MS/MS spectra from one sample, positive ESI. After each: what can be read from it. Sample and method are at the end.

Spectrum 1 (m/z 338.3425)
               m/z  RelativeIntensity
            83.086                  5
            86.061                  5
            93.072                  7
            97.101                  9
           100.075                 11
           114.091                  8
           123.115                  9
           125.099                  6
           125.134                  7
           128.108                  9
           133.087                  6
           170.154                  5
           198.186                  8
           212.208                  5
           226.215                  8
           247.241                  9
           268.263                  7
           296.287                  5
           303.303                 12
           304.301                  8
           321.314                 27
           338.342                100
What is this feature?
Tentatively the lipid FA 22:1 amide (C22H43NO, [M+H]+). Observed at 507 s.
Peaks: 83.086 = C6H11+ | 97.101 = C7H13+ | 100.075 = C5H10NO+ | 114.091 = C6H12NO+ | 128.108 = C7H14NO+ | 170.154 = C10H20NO+ | 198.186 = C12H24NO+ | 226.215 = C14H28NO+ | 268.263 = C17H34NO+ (C5H10 lost) | 303.303 = C22H39+ (H2O + NH3 lost) | 304.301 = C21H38N+ (CH6O lost) | 321.314 = C22H41O+ (NH3 lost) | 338.342 = C22H44NO+ precursor

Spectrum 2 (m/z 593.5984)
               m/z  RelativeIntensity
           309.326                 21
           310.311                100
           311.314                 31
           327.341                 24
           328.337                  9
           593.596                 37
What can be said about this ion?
Ion formula probably C38H77N2O2+. This spectrum alone may not be enough to confirm it. Observed at 518 s.
Peaks: 309.326 = C20H41N2+ | 310.311 = C20H40NO+ | 593.596 = C38H77N2O2+ precursor
Chance of each structure for C38H76N2O2 [M+H]+: 45% CCCCCCCCCCCCCCCCCC(=O)NCCNC(=O)CCCCCCCCCCCCCCCCC | 3% N-(2-aminoethyl)-N-octadecanoyloctadecanamide, CCCCCCCCCCCCCCCCCC(=O)N(CCN)C(=O)CCCCCCCCCCCCCCCCC | 52% something else

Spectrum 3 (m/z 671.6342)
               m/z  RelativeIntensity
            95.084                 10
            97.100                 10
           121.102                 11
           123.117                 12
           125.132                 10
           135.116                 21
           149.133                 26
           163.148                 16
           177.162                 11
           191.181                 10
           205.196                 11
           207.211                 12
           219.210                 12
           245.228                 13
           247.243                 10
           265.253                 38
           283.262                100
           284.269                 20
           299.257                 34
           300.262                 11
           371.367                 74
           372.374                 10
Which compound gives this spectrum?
C45H83O3+; most likely C45H82O3 as [M+H]+. No structure assigned. Observed at 516 s.
Peaks: 97.100 = C7H13+ | 121.102 = C9H13+ | 123.117 = C9H15+ | 125.132 = C9H17+ | 135.116 = C10H15+ | 149.133 = C11H17+ | 163.148 = C12H19+ | 205.196 = C15H25+ | 207.211 = C15H27+ | 219.210 = C16H27+ | 245.228 = C18H29+ | 247.243 = C18H31+ | 265.253 = C18H33O+ | 283.262 = C18H35O2+ | 299.257 = C18H35O3+ | 371.367 = C27H47+

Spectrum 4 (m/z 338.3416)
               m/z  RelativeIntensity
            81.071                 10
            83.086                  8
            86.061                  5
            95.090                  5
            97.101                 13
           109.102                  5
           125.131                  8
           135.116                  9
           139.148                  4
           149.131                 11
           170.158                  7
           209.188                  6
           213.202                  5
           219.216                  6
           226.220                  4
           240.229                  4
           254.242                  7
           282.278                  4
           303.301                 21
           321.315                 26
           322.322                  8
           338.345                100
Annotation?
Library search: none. No confident formula. Neutral losses: NH3 to 321.315, C4H8 to 282.278. Observed at 507 s.

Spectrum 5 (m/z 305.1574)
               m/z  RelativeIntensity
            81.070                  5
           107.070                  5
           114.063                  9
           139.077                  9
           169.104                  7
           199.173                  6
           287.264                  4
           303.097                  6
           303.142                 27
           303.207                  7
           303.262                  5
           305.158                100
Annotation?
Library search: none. No confident formula. Observed at 537 s.

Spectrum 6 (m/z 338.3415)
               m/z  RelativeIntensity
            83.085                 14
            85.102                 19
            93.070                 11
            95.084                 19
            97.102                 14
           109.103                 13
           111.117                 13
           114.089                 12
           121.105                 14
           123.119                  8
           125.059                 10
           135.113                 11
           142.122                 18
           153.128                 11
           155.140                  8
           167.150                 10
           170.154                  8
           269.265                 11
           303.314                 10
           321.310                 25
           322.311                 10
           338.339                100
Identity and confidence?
The ion is C22H44NO+. Observed at 540 s.

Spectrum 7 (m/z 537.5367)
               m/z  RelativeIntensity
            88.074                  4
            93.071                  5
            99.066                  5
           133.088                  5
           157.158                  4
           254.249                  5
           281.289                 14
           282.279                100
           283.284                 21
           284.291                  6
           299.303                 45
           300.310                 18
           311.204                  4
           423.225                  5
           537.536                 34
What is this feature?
Ion formula probably C34H69N2O2+. This spectrum alone may not be enough to confirm it. Observed at 536 s.
Peaks: 93.071 = C7H9+ | 157.158 = C10H21O+ | 254.249 = C16H32NO+ | 282.279 = C18H36NO+ | 537.536 = C34H69N2O2+ precursor
Chance of each structure for C34H68N2O2 [M+H]+: 42% N-[2-(hexadecanoylamino)ethyl]hexadecanamide, CCCCCCCCCCCCCCCC(=O)NCCNC(=O)CCCCCCCCCCCCCCC | 58% something else

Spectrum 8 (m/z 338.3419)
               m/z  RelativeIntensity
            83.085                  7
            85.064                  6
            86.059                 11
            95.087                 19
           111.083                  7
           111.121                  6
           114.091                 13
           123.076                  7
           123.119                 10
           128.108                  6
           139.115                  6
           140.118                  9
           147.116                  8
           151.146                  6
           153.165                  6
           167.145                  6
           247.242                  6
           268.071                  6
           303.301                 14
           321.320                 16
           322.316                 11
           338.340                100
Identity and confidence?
The ion is C22H44NO+. Observed at 541 s.

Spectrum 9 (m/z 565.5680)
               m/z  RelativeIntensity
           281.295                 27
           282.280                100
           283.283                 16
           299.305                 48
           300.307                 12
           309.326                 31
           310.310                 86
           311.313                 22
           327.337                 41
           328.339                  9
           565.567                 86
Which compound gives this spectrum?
Likely N-[2-(hexadecanoylamino)ethyl]octadecanamide, CCCCCCCCCCCCCCCCCC(=O)NCCNC(=O)CCCCCCCCCCCCCCC or a close isomer (C36H72N2O2, [M+H]+). Class: Fatty Acyls. Observed at 530 s.
Peaks: 281.295 = C18H37N2+ | 282.280 = C18H36NO+ | 299.305 = C18H39N2O+ | 309.326 = C20H41N2+ | 310.310 = C20H40NO+ | 327.337 = C20H43N2O+ | 565.567 = C36H73N2O2+ precursor
Chance of each structure for C36H72N2O2 [M+H]+: 73% N-[2-(hexadecanoylamino)ethyl]octadecanamide, CCCCCCCCCCCCCCCCCC(=O)NCCNC(=O)CCCCCCCCCCCCCCC | 27% something else

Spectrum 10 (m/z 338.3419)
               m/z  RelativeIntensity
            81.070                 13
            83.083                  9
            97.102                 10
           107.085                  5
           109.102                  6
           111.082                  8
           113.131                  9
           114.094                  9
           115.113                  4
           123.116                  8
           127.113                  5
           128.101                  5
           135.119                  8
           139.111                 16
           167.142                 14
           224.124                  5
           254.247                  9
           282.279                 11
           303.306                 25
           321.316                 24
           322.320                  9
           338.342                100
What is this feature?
Tentatively the lipid FA 22:1 amide (C22H43NO, [M+H]+). Observed at 540 s.
Peaks: 81.070 = C6H9+ | 107.085 = C8H11+ | 109.102 = C8H13+ | 123.116 = C9H15+ | 127.113 = C8H15O+ | 139.111 = C9H15O+ | 167.142 = C11H19O+ | 254.247 = C16H32NO+ (C6H12 lost) | 282.279 = C18H36NO+ (C4H8 lost) | 303.306 = C22H39+ (H2O + NH3 lost) | 321.316 = C22H41O+ (NH3 lost) | 338.342 = C22H44NO+ precursor

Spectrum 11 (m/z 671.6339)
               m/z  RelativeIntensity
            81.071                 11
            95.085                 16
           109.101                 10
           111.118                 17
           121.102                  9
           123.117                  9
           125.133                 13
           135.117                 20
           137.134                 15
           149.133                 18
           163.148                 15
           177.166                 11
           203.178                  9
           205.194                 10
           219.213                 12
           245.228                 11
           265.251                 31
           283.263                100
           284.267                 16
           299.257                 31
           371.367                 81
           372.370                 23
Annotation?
C45H83O3+; most likely C45H82O3 as [M+H]+. No structure assigned. Observed at 522 s.
Peaks: 81.071 = C6H9+ | 95.085 = C7H11+ | 109.101 = C8H13+ | 111.118 = C8H15+ | 121.102 = C9H13+ | 123.117 = C9H15+ | 125.133 = C9H17+ | 135.117 = C10H15+ | 149.133 = C11H17+ | 163.148 = C12H19+ | 205.194 = C15H25+ | 245.228 = C18H29+ | 265.251 = C18H33O+ | 283.263 = C18H35O2+ | 299.257 = C18H35O3+ | 371.367 = C27H47+

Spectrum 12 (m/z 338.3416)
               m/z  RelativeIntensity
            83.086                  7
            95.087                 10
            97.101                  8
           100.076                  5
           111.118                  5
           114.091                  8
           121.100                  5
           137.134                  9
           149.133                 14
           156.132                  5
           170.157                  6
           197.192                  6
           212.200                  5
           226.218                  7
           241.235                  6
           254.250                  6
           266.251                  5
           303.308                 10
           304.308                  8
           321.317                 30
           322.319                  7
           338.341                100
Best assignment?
Likely the lipid FA 22:1 amide (C22H43NO, [M+H]+). Observed at 509 s.

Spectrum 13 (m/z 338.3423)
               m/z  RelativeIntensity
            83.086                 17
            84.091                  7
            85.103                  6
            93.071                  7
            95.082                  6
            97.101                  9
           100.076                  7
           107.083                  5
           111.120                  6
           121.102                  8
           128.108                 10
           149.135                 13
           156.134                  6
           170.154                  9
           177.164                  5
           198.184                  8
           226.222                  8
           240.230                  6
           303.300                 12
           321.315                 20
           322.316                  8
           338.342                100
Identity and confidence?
Likely the lipid FA 22:1 amide (C22H43NO, [M+H]+). Observed at 502 s.

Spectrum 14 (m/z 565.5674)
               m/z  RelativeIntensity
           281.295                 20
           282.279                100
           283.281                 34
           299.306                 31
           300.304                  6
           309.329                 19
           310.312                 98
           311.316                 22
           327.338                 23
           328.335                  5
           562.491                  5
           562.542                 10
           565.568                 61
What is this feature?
Likely N-[2-(hexadecanoylamino)ethyl]octadecanamide, CCCCCCCCCCCCCCCCCC(=O)NCCNC(=O)CCCCCCCCCCCCCCC or a close isomer (C36H72N2O2, [M+H]+). Observed at 525 s.
Peaks: 281.295 = C18H37N2+ | 282.279 = C18H36NO+ | 299.306 = C18H39N2O+ | 310.312 = C20H40NO+ | 327.338 = C20H43N2O+ | 565.568 = C36H73N2O2+ precursor
Chance of each structure for C36H72N2O2 [M+H]+: 72% N-[2-(hexadecanoylamino)ethyl]octadecanamide, CCCCCCCCCCCCCCCCCC(=O)NCCNC(=O)CCCCCCCCCCCCCCC | 28% something else

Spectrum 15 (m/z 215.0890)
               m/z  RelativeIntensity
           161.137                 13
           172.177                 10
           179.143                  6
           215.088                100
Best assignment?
Ion formula probably C14H15S+. Observed at 508 s.

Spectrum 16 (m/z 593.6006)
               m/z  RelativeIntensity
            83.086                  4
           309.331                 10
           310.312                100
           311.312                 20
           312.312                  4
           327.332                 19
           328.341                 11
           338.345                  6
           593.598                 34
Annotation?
Ion formula probably C38H77N2O2+. This spectrum alone may not be enough to confirm it. Observed at 550 s.

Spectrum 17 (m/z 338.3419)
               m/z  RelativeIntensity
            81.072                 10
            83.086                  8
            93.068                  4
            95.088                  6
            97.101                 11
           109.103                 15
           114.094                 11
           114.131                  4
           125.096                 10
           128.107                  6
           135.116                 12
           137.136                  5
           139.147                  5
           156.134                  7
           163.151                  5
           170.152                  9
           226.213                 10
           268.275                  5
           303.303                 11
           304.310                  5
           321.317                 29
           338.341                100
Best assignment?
The ion is C22H44NO+. Observed at 508 s.

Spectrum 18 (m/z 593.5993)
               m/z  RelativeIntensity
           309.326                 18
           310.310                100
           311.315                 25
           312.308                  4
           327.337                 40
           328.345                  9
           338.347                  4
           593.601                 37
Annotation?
Ion formula probably C38H77N2O2+. This spectrum alone may not be enough to confirm it. Observed at 517 s.
Peaks: 309.326 = C20H41N2+ | 310.310 = C20H40NO+ | 327.337 = C20H43N2O+ | 593.601 = C38H77N2O2+ precursor
Chance of each structure for C38H76N2O2 [M+H]+: 30% CCCCCCCCCCCCCCCCCC(=O)NCCNC(=O)CCCCCCCCCCCCCCCCC | 70% something else

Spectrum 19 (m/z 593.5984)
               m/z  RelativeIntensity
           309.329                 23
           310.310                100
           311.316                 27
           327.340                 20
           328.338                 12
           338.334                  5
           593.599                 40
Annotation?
Ion formula probably C38H77N2O2+. This spectrum alone may not be enough to confirm it. Observed at 547 s.
Peaks: 310.310 = C20H40NO+ | 593.599 = C38H77N2O2+ precursor
Chance of each structure for C38H76N2O2 [M+H]+: 39% CCCCCCCCCCCCCCCCCC(=O)NCCNC(=O)CCCCCCCCCCCCCCCCC | 61% something else

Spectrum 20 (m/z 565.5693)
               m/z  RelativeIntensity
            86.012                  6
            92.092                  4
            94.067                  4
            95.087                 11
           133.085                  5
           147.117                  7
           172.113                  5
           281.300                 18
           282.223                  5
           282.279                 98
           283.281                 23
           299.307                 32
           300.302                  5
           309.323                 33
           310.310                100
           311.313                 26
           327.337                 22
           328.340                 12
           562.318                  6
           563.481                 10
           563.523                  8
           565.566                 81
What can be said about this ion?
Likely N-[2-(hexadecanoylamino)ethyl]octadecanamide, CCCCCCCCCCCCCCCCCC(=O)NCCNC(=O)CCCCCCCCCCCCCCC or a close isomer (C36H72N2O2, [M+H]+). Class: Fatty Acyls. A better scan would help confirm this. Observed at 524 s.
Peaks: 147.117 = C11H15+ | 282.279 = C18H36NO+ | 299.307 = C18H39N2O+ | 310.310 = C20H40NO+ | 327.337 = C20H43N2O+ | 565.566 = C36H73N2O2+ precursor
Chance of each structure for C36H72N2O2 [M+H]+: 72% N-[2-(hexadecanoylamino)ethyl]octadecanamide, CCCCCCCCCCCCCCCCCC(=O)NCCNC(=O)CCCCCCCCCCCCCCC | 28% something else

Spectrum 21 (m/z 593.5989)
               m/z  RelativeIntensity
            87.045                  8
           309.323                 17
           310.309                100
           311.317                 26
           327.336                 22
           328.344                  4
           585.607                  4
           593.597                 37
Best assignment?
Tentatively CCCCCCCCCCCCCCCCCC(=O)NCCNC(=O)CCCCCCCCCCCCCCCCC or a related isomer (C38H76N2O2, [M+H]+). Class: Fatty Acyls. Observed at 514 s.
Peaks: 310.309 = C20H40NO+ | 327.336 = C20H43N2O+ | 593.597 = C38H77N2O2+ precursor
Chance of each structure for C38H76N2O2 [M+H]+: 42% CCCCCCCCCCCCCCCCCC(=O)NCCNC(=O)CCCCCCCCCCCCCCCCC | 58% something else

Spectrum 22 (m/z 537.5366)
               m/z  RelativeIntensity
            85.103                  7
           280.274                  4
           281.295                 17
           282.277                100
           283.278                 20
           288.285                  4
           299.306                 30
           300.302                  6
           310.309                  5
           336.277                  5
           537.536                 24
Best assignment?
Tentatively N-[2-(hexadecanoylamino)ethyl]hexadecanamide, CCCCCCCCCCCCCCCC(=O)NCCNC(=O)CCCCCCCCCCCCCCC or a related isomer (C34H68N2O2, [M+H]+). Class: Fatty Acyls. Observed at 537 s.
Peaks: 281.295 = C18H37N2+ | 282.277 = C18H36NO+ | 299.306 = C18H39N2O+ | 310.309 = C20H40NO+ | 537.536 = C34H69N2O2+ precursor
Chance of each structure for C34H68N2O2 [M+H]+: 64% N-[2-(hexadecanoylamino)ethyl]hexadecanamide, CCCCCCCCCCCCCCCC(=O)NCCNC(=O)CCCCCCCCCCCCCCC | 36% something else

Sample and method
Acquired on: maXis
This injection: method: RP C18 LC-MS/MS positive, maXis qTOF; run type: blank
Project: AMG 500 antibiotics 09222016
